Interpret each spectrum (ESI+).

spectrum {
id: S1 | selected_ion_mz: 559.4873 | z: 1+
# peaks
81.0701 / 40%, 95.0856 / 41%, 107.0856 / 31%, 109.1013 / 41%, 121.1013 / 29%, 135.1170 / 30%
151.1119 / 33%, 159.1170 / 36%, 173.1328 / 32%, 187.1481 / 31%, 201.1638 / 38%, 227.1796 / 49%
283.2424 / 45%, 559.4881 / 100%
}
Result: Formula candidates: C40H63O+ 0.85. If right, neutral C40H62O, [M+H]+. If C40H63O+: main product ions: 283.2424 C21H31+, 227.1796 C17H23+, 201.1638 C15H21+, 187.1481 C14H19+, 173.1328 C13H17+, 159.1170 C12H15+, 151.1119 C10H15O+, 135.1170 C10H15+, 121.1013 C9H13+, 109.1013 C8H13+, 107.0856 C8H11+, 95.0856 C7H11+, 81.0701 C6H9+. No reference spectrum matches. RT 9.9 min.

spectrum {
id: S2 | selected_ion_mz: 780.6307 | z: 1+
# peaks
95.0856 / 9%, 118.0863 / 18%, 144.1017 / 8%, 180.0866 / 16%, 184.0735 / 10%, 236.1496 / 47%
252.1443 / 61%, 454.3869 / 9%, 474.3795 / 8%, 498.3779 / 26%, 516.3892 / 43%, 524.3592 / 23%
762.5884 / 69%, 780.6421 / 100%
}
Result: Small ions: 118.0863 C5H12NO2+, 95.0856 C7H11+. No confident formula. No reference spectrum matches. RT 9.9 min.

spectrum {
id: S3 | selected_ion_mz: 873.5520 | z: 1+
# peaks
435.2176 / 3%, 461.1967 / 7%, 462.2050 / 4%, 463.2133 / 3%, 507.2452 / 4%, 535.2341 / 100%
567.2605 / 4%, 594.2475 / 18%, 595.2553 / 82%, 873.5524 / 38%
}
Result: Ion C54H73N4O6+, likely [M+H]+ of C54H72N4O6; structure open. Class: Tetrapyrroles and derivatives. Confidence 0.83. RT 9.8 min.
Chance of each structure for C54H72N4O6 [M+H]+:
  CCC1=C(C)c2cc3[nH]c(cc4nc(c5c6[nH]c(cc1n2)c(C)c6C(=O)C5C(=O)OC)C(CCC(=O)OCC=C(C)CCCC(C)CCCC(C)CCCC(C)C)C4C)c(C)c3C=O 30%
  C=CC1=C(C)C2=NC1=CC1=NC(=CC3=C(C)C4=C(O)C(O)(C(=O)OC)C(=C5NC(=C2)CC5CCC(=O)OCC=C(C)CCCC(C)CCCC(C)CCCC(C)C)C4=N3)C(CC)=C1C 5%
  not listed 65%
Assigned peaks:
  873.5524: C54H73N4O6+ (precursor)
  595.2553: C34H35N4O6+
  594.2475: C34H34N4O6+•
  535.2341: C32H31N4O4+

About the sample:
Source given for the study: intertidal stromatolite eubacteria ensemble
MS platform: Q Exactive
Preparation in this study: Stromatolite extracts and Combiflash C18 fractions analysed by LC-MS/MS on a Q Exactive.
Setting: intertidal pool
Flag: 10
Material: stromatolite
Data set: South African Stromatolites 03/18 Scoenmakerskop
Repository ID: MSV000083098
